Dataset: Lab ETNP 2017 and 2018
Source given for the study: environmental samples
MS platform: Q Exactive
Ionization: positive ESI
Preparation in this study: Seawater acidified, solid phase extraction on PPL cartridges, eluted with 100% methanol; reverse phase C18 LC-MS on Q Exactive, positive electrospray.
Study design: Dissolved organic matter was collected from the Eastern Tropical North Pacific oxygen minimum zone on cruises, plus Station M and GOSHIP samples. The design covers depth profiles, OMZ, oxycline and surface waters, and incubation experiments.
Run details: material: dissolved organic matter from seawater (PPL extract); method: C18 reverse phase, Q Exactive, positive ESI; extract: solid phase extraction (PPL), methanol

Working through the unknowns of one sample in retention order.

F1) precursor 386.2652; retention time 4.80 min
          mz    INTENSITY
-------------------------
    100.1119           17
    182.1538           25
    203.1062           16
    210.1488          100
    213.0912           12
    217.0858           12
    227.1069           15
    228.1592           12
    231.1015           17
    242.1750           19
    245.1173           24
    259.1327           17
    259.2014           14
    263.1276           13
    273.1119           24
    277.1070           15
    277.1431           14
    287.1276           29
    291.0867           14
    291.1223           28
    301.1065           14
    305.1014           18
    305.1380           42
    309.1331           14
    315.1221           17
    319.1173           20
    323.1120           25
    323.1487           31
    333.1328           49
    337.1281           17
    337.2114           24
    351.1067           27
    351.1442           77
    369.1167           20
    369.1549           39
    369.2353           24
Best ion formula, uncertain: C19H36N3O5+. This scan alone may not settle the call. Much of the strong signal is not assigned to this ion.

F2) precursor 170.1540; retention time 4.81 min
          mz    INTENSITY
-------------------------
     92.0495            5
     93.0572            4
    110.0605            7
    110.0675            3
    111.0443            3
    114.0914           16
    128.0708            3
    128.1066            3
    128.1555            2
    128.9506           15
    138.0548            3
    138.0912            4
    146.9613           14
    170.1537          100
The ion is C10H20NO+.

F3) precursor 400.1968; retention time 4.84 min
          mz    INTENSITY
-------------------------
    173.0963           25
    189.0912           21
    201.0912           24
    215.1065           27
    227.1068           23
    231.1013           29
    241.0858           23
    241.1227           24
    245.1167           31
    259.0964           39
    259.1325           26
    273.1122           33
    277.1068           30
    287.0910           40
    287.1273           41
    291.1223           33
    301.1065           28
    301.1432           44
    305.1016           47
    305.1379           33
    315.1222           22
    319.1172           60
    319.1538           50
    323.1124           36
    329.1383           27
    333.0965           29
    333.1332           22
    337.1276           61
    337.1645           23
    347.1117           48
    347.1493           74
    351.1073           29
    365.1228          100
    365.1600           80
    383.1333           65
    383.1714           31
Ion C19H30NO8+, likely [M+NH4]+ of C19H26O8; structure open.
Peak assignments: 173.0963: C12H13O+; 189.0912: C12H13O2+; 201.0912: C13H13O2+; 215.1065: C14H15O2+; 241.1227: C16H17O2+; 259.1325: C16H19O3+; 273.1122: C16H17O4+; 287.0910: C16H15O5+; 287.1273: C17H19O4+; 291.1223: C16H19O5+; 301.1065: C17H17O5+; 301.1432: C18H21O4+; 305.1016: C16H17O6+; 305.1379: C17H21O5+; 315.1222: C18H19O5+; 319.1172: C17H19O6+; 319.1538: C18H23O5+; 323.1124: C16H19O7+; 329.1383: C19H21O5+; 333.1332: C18H21O6+; 337.1276: C17H21O7+; 337.1645: C18H25O6+; 347.1493: C19H23O6+; 365.1600: C19H25O7+; 383.1714: C19H27O8+

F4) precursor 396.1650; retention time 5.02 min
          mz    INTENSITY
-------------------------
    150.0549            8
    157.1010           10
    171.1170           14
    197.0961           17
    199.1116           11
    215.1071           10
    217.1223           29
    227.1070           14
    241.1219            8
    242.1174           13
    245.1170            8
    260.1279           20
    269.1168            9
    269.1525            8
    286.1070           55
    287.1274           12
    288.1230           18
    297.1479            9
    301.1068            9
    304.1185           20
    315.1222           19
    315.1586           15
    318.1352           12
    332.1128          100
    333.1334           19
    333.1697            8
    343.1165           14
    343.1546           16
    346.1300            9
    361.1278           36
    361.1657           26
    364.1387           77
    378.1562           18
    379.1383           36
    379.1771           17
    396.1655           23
Best ion formula, uncertain: C19H26NO8+.
Peak assignments: 150.0549: C8H8NO2+; 157.1010: C12H13+; 171.1170: C13H15+; 197.0961: C14H13O+; 199.1116: C14H15O+; 215.1071: C14H15O2+; 217.1223: C14H17O2+; 227.1070: C15H15O2+; 241.1219: C16H17O2+; 242.1174: C15H16NO2+; 245.1170: C15H17O3+; 260.1279: C15H18NO3+; 269.1168: C17H17O3+; 269.1525: C18H21O2+; 286.1070: C16H16NO4+; 287.1274: C17H19O4+; 288.1230: C16H18NO4+; 301.1068: C17H17O5+; 304.1185: C16H18NO5+; 315.1222: C18H19O5+; 332.1128: C17H18NO6+; 333.1334: C18H21O6+; 343.1165: C19H19O6+; 346.1300: C18H20NO6+; 361.1278: C19H21O7+; 364.1387: C18H22NO7+; 378.1562: C19H24NO7+; 379.1383: C19H23O8+; 396.1655: C19H26NO8+ precursor

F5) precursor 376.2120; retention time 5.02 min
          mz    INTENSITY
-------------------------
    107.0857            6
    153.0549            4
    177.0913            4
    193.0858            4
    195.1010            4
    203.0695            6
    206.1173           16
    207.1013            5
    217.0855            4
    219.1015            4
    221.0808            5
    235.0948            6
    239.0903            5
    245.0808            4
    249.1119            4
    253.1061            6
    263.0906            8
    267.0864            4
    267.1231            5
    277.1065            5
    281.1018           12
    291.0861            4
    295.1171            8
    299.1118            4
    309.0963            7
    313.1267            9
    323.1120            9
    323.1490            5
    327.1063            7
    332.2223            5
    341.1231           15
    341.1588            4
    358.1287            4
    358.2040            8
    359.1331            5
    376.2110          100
Ion C21H30NO5+, likely [M+H]+ of C21H29NO5; structure open.
Peak assignments: 107.0857: C8H11+; 153.0549: C8H9O3+; 177.0913: C11H13O2+; 193.0858: C11H13O3+; 195.1010: C11H15O3+; 203.0695: C12H11O3+; 206.1173: C12H16NO2+; 207.1013: C12H15O3+; 217.0855: C13H13O3+; 219.1015: C13H15O3+; 221.0808: C12H13O4+; 239.0903: C12H15O5+; 245.0808: C14H13O4+; 249.1119: C14H17O4+; 253.1061: C13H17O5+; 263.0906: C14H15O5+; 267.1231: C14H19O5+; 277.1065: C15H17O5+; 332.2223: C20H30NO3+; 376.2110: C21H30NO5+ precursor

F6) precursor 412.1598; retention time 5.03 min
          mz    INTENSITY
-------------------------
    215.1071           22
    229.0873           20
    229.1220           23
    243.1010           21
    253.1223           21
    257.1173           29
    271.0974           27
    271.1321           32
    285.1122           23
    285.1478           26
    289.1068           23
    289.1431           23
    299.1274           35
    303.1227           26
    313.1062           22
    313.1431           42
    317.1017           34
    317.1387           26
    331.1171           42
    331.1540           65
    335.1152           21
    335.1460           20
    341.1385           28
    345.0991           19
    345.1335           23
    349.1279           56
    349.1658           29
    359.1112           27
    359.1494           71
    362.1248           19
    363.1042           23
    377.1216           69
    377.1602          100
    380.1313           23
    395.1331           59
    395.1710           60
Ion C19H26NO9+, likely [M+NH4]+ of C19H22O9; structure open.
Peak assignments: 215.1071: C14H15O2+; 229.1220: C15H17O2+; 243.1010: C15H15O3+; 253.1223: C17H17O2+; 257.1173: C16H17O3+; 271.0974: C16H15O4+; 271.1321: C17H19O3+; 285.1122: C17H17O4+; 285.1478: C18H21O3+; 289.1068: C16H17O5+; 289.1431: C17H21O4+; 299.1274: C18H19O4+; 303.1227: C17H19O5+; 313.1062: C18H17O5+; 317.1017: C17H17O6+; 317.1387: C18H21O5+; 331.1171: C18H19O6+; 349.1279: C18H21O7+; 359.1112: C19H19O7+; 362.1248: C18H20NO7+; 377.1216: C19H21O8+; 395.1331: C19H23O9+

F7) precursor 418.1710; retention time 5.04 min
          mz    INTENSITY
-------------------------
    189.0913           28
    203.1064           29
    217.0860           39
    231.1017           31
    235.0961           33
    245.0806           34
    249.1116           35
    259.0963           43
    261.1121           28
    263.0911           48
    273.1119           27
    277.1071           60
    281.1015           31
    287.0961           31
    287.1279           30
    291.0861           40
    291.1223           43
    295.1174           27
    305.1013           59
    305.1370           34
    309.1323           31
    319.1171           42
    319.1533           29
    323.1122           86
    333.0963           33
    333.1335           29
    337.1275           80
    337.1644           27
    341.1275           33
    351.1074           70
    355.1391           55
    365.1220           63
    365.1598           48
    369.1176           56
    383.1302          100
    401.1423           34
Ion C18H28NO10+, likely [M+NH4]+ of C18H24O10; structure open.
Peak assignments: 189.0913: C12H13O2+; 203.1064: C13H15O2+; 217.0860: C13H13O3+; 235.0961: C13H15O4+; 249.1116: C14H17O4+; 259.0963: C15H15O4+; 261.1121: C15H17O4+; 273.1119: C16H17O4+; 277.1071: C15H17O5+; 281.1015: C14H17O6+; 287.0961: C9H19O10+; 287.1279: C17H19O4+; 291.0861: C15H15O6+; 291.1223: C16H19O5+; 295.1174: C15H19O6+; 305.1013: C16H17O6+; 305.1370: C17H21O5+; 309.1323: C16H21O6+; 319.1171: C17H19O6+; 323.1122: C16H19O7+; 333.0963: C17H17O7+; 337.1275: C17H21O7+; 351.1074: C17H19O8+; 355.1391: C17H23O8+; 365.1220: C18H21O8+; 369.1176: C17H21O9+; 401.1423: C18H25O10+

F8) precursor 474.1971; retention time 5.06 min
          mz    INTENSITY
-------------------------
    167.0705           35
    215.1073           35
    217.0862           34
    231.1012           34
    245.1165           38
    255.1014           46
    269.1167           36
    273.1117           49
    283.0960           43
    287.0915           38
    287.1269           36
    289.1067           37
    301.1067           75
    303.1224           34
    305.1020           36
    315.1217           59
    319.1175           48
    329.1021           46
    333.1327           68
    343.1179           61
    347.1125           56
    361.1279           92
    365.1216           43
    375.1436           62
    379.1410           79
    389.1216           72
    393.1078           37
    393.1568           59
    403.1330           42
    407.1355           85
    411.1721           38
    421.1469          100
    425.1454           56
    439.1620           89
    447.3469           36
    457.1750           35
The ion is C21H32NO11+.
Peak assignments: 167.0705: C9H11O3+; 215.1073: C14H15O2+; 217.0862: C13H13O3+; 231.1012: C14H15O3+; 245.1165: C15H17O3+; 255.1014: C16H15O3+; 315.1217: C18H19O5+; 329.1021: C18H17O6+; 333.1327: C18H21O6+; 343.1179: C19H19O6+; 347.1125: C18H19O7+; 361.1279: C19H21O7+; 365.1216: C18H21O8+; 375.1436: C20H23O7+; 389.1216: C20H21O8+; 407.1355: C20H23O9+; 425.1454: C20H25O10+; 439.1620: C21H27O10+

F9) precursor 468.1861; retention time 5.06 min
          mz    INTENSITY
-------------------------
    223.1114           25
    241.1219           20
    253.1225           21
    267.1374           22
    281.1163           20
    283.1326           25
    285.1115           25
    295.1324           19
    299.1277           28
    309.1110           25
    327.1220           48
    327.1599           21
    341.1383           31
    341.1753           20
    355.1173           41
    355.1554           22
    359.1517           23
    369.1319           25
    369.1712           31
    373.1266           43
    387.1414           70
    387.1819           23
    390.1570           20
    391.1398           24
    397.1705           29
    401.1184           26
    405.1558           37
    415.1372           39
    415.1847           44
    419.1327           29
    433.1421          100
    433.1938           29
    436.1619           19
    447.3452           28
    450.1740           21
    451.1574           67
The ion is C22H30NO10+.
Peak assignments: 223.1114: C16H15O+; 241.1219: C16H17O2+; 253.1225: C17H17O2+; 267.1374: C18H19O2+; 283.1326: C18H19O3+; 285.1115: C17H17O4+; 295.1324: C19H19O3+; 299.1277: C18H19O4+; 309.1110: C19H17O4+; 327.1220: C19H19O5+; 327.1599: C20H23O4+; 341.1383: C20H21O5+; 341.1753: C21H25O4+; 355.1173: C20H19O6+; 355.1554: C21H23O5+; 369.1319: C21H21O6+; 373.1266: C20H21O7+; 391.1398: C20H23O8+; 405.1558: C21H25O8+; 415.1372: C22H23O8+; 415.1847: C19H29NO9+•; 419.1327: C21H23O9+; 436.1619: C21H26NO9+; 450.1740: C22H28NO9+

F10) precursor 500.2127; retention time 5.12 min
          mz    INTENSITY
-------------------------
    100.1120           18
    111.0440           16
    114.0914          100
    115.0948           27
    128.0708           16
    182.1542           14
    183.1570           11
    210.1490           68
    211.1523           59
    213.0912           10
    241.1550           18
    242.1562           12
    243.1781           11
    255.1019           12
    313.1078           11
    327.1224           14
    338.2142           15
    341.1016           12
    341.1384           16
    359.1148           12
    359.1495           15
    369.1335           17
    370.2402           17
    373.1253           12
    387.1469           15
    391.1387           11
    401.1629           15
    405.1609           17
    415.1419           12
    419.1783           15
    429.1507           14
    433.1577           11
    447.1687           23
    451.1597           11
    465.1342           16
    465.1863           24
Best ion formula, uncertain: C23H34NO11+.

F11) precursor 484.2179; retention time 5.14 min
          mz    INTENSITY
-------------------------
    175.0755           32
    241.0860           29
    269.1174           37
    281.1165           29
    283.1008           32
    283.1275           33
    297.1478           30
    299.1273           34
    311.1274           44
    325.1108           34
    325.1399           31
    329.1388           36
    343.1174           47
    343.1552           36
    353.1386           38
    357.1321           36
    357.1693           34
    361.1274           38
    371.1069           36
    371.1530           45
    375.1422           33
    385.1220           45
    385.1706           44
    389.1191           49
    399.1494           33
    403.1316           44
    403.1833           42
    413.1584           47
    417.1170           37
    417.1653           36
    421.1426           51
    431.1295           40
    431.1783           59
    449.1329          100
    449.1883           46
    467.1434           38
The ion is C23H34NO10+. Much of the strong signal is not assigned to this ion.

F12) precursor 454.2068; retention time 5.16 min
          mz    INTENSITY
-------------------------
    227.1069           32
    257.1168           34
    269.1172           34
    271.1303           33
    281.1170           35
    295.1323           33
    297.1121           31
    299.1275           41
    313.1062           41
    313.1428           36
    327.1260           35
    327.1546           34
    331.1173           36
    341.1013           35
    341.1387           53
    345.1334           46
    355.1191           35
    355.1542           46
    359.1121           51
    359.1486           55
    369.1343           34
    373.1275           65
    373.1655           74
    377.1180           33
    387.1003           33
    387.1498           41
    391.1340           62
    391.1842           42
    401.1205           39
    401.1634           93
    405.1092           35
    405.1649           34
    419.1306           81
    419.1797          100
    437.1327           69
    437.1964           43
Best ion formula, uncertain: C22H32NO9+. This ion alone may not settle the call.

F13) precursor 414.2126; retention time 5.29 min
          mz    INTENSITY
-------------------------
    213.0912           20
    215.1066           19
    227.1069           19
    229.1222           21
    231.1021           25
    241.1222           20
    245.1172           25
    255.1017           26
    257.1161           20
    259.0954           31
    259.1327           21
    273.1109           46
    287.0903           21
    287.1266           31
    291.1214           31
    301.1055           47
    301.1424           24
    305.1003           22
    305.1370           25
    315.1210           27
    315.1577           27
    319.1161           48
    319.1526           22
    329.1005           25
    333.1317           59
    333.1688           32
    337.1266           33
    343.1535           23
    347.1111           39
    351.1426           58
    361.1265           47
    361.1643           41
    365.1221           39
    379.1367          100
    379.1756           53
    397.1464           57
Ion C20H32NO8+, likely [M+NH4]+ of C20H28O8; structure open.

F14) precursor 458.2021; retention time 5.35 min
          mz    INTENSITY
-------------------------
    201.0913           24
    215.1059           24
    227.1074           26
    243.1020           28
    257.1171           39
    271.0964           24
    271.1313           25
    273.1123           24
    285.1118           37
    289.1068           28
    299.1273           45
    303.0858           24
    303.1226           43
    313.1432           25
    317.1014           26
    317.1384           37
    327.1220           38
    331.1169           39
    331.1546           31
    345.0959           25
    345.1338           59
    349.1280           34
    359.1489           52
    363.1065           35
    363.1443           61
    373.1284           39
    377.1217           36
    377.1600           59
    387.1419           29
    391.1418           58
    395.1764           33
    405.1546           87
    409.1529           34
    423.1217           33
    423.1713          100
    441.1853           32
Ion C21H32NO10+, likely [M+NH4]+ of C21H28O10; structure open.
Peak assignments: 201.0913: C13H13O2+; 215.1059: C14H15O2+; 227.1074: C15H15O2+; 243.1020: C15H15O3+; 299.1273: C18H19O4+; 313.1432: C19H21O4+; 317.1384: C18H21O5+; 327.1220: C19H19O5+; 331.1169: C18H19O6+; 331.1546: C19H23O5+; 345.0959: C18H17O7+; 345.1338: C19H21O6+; 349.1280: C18H21O7+; 359.1489: C20H23O6+; 363.1065: C18H19O8+; 363.1443: C19H23O7+; 373.1284: C20H21O7+; 377.1217: C19H21O8+; 377.1600: C20H25O7+; 405.1546: C21H25O8+

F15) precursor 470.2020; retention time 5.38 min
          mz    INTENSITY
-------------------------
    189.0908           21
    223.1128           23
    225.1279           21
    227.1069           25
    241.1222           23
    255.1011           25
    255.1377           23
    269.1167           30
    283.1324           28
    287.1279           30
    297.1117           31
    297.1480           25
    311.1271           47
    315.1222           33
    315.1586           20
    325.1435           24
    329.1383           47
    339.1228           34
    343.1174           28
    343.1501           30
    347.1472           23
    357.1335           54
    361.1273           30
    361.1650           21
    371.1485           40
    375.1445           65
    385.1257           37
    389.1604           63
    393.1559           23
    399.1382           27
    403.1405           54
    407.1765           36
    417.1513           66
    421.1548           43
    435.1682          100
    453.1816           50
The ion is C22H32NO10+.
Peak assignments: 189.0908: C12H13O2+; 223.1128: C16H15O+; 225.1279: C16H17O+; 227.1069: C15H15O2+; 241.1222: C16H17O2+; 255.1011: C16H15O3+; 255.1377: C17H19O2+; 287.1279: C17H19O4+; 297.1480: C19H21O3+; 311.1271: C19H19O4+; 315.1586: C19H23O4+; 325.1435: C20H21O4+; 329.1383: C19H21O5+; 339.1228: C20H19O5+; 343.1174: C19H19O6+; 347.1472: C19H23O6+; 357.1335: C20H21O6+; 361.1273: C19H21O7+; 361.1650: C20H25O6+; 371.1485: C21H23O6+; 375.1445: C20H23O7+; 389.1604: C21H25O7+; 393.1559: C20H25O8+; 403.1405: C21H23O8+

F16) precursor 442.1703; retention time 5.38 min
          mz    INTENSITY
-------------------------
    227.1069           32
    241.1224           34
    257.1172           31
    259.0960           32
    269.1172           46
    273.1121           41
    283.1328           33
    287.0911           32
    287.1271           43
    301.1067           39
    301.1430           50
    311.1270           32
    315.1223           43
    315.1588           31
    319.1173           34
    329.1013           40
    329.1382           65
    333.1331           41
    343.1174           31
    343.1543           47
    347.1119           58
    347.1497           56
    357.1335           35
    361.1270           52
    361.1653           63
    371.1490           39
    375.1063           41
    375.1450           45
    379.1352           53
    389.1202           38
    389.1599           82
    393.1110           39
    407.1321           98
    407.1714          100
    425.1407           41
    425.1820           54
Ion C20H28NO10+, likely [M+NH4]+ of C20H24O10; structure open.
Peak assignments: 227.1069: C15H15O2+; 241.1224: C16H17O2+; 257.1172: C16H17O3+; 259.0960: C15H15O4+; 269.1172: C17H17O3+; 273.1121: C16H17O4+; 283.1328: C18H19O3+; 287.1271: C17H19O4+; 301.1067: C17H17O5+; 301.1430: C18H21O4+; 311.1270: C19H19O4+; 315.1223: C18H19O5+; 315.1588: C19H23O4+; 319.1173: C17H19O6+; 329.1013: C18H17O6+; 329.1382: C19H21O5+; 333.1331: C18H21O6+; 343.1174: C19H19O6+; 347.1119: C18H19O7+; 347.1497: C19H23O6+; 361.1270: C19H21O7+; 375.1063: C19H19O8+; 407.1321: C20H23O9+
